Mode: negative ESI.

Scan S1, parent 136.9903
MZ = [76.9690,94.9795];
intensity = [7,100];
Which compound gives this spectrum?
Likely inorganic or metal-containing ion. This scan alone may not settle the call. Retention time: 17.5 min. Energy setting: 30.

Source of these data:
Source: Mus musculus
Instrument: Thermo Q Exactive HF-X Orbitrap
Preparation in this study: Liver cryo-homogenized, 30 mg extracted with acetonitrile/methanol/water (4/4/2), dried; HILIC (ZIC-HILIC) LC-MS on Q Exactive HF-X, positive and negative modes.
Sample metadata: method: HILIC negative mode; extract: acetonitrile/methanol/water 4/4/2; material: Liver; genotype: wild type; treatment: fed (control)
Data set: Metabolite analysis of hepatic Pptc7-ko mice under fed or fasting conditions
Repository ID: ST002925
